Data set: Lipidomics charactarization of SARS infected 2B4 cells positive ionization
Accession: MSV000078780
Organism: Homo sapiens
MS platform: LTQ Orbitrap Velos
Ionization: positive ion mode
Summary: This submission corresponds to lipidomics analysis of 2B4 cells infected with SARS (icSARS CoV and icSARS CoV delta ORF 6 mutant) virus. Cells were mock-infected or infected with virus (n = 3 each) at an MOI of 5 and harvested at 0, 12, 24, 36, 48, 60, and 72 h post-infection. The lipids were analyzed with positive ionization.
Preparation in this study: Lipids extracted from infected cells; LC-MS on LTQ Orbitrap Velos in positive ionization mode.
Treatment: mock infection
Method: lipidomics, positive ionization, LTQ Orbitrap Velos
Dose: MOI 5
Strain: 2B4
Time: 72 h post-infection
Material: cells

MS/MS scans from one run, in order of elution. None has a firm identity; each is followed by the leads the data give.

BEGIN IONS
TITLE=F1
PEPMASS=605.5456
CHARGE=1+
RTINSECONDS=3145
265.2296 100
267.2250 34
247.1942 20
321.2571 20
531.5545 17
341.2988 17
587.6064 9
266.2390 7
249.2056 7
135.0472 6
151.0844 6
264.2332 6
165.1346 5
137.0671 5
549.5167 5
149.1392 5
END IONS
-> Tentative composition C39H73O4+. A better scan would help confirm this.

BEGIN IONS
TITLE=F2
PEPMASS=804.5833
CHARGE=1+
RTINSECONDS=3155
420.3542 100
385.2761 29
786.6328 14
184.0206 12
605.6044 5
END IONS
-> The ion is C47H83NO7P+. Class: Glycerophospholipids. A better scan would help confirm this. Confidence 0.97.
Assigned peaks: m/z 420.3542 C27H48O3+•

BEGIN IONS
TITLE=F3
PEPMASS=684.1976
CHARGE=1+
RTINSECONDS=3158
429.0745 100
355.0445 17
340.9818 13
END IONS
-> Likely siloxane background ion. A better scan would help confirm this. Confidence 0.93.

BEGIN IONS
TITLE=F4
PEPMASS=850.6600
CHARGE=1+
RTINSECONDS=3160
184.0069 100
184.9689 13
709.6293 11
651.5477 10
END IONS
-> A weak lead: PC 42:3, C50H94NO8P, [M+H-H2O]+. A better scan would help confirm this. Confidence 0.64.

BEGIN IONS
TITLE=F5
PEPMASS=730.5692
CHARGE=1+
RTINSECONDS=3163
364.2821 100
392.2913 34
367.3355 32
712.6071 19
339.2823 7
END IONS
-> Tentative composition C41H81NO7P+. Class: Glycerophospholipids. A better scan would help confirm this. Confidence 0.84.
Assigned peaks: m/z 367.3355 C27H43+; m/z 364.2821 C22H38NO3+

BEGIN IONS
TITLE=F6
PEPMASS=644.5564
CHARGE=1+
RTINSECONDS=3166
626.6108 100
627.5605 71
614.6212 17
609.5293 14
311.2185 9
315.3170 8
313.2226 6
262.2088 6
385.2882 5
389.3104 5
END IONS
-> Tentative composition C41H74NO4+. A better scan would help confirm this. Some main peaks are unassigned, so the spectrum may be mixed.

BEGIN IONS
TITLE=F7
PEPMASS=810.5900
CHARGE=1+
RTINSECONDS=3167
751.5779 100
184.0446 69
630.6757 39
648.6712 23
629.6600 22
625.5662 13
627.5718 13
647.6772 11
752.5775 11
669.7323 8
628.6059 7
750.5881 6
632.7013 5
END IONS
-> Tentative composition C46H85NO8P+. A better scan would help confirm this.

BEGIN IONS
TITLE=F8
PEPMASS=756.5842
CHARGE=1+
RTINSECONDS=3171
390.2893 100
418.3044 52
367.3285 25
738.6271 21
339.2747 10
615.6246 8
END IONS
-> Tentative composition C43H83NO7P+. Confidence 0.61.
Assigned peaks: m/z 418.3044 C22H45NO4P+

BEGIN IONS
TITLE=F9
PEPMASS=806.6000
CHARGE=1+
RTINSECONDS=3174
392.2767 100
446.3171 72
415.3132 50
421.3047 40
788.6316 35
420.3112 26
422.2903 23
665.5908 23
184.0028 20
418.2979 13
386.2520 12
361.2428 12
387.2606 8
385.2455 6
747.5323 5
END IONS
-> Tentative composition C47H85NO7P+. A better scan would help confirm this. Confidence 0.72.
Assigned peaks: m/z 422.2903 C25H43O3P+•; m/z 392.2767 C23H38NO4+; m/z 385.2455 C21H38O4P+

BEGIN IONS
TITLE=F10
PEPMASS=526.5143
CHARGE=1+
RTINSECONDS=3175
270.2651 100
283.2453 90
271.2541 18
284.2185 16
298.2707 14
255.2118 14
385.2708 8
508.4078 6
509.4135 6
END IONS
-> Tentative composition C33H68NO3+. A better scan would help confirm this.

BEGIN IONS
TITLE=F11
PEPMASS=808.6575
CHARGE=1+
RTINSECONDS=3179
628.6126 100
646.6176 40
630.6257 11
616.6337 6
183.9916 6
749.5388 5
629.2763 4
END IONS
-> Tentative composition C48H90NO8+. A better scan would help confirm this. Confidence 0.85.
Assigned peaks: m/z 628.6126 C43H80O2+•; m/z 616.6337 C42H82NO+

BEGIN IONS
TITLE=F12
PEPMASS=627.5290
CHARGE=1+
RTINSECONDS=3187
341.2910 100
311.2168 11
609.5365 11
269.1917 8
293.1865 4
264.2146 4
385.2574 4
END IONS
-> Tentative composition C41H71O4+. A better scan would help confirm this. Some main peaks are unassigned, so the spectrum may be mixed.

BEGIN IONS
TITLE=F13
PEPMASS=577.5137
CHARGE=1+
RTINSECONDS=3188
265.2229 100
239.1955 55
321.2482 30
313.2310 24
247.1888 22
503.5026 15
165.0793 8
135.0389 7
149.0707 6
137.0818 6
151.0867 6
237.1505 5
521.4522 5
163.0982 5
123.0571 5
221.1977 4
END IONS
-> Tentative composition C37H69O4+. A better scan would help confirm this.

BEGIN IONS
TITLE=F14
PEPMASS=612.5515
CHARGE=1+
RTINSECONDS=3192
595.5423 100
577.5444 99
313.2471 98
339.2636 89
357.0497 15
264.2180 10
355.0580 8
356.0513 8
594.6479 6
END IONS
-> The ion is C37H74NO5+. A better scan would help confirm this. Some main peaks are unassigned, so the spectrum may be mixed.

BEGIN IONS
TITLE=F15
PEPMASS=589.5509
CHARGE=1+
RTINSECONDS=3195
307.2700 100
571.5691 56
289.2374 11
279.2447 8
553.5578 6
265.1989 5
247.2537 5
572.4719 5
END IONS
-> The ion is C39H73O3+. A better scan would help confirm this. Some main peaks are unassigned, so the spectrum may be mixed.

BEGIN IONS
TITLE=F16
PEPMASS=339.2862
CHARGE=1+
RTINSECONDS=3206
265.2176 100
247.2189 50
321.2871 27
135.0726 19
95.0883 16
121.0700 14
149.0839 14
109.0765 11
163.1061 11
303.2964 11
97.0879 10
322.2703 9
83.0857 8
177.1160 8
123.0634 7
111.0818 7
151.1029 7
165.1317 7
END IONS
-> Tentative composition C21H39O3+. A better scan would help confirm this. Some main peaks are unassigned, so the spectrum may be mixed.

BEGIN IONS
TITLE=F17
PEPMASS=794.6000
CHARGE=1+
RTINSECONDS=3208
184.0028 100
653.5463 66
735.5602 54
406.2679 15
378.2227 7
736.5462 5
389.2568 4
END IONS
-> Tentative composition C46H85NO7P+. A better scan would help confirm this. Confidence 0.69.
Assigned peaks: m/z 735.5602 C44H80O6P+; m/z 406.2679 C20H41NO5P+

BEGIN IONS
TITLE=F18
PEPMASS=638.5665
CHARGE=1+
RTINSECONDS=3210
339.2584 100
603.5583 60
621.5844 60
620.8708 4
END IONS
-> Tentative composition C39H76NO5+. A better scan would help confirm this.

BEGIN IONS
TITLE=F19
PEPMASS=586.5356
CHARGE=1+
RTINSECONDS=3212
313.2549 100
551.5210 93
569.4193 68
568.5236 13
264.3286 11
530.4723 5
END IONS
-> Tentative composition C35H72NO5+. A better scan would help confirm this.

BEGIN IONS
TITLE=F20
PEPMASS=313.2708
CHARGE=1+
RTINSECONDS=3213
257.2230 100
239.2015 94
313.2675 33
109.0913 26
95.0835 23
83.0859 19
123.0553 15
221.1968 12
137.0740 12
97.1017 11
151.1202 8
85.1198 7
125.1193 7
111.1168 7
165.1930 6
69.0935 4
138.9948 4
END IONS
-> Tentative composition C19H37O3+. A better scan would help confirm this. Some main peaks are unassigned, so the spectrum may be mixed.

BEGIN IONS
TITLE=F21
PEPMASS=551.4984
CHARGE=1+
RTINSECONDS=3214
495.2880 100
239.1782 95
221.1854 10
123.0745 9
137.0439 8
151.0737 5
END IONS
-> The ion is C35H67O4+. A better scan would help confirm this.

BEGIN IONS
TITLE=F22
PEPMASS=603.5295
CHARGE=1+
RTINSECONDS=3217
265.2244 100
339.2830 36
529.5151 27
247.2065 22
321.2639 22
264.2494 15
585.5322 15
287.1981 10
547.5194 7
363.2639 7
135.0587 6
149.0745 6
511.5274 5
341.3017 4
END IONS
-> Tentative composition C39H71O4+.

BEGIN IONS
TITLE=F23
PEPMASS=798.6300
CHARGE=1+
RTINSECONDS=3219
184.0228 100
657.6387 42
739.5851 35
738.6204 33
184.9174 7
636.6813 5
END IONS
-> Tentative composition C46H89NO7P+. A better scan would help confirm this.

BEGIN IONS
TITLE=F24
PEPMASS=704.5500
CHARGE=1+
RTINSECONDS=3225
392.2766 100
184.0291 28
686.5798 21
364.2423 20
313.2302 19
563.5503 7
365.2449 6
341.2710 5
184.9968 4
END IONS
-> Tentative composition C39H79NO7P+. A better scan would help confirm this.

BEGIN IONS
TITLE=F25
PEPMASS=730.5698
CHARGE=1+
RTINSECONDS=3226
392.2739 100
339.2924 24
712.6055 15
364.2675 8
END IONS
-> The ion is C41H81NO7P+. A better scan would help confirm this.
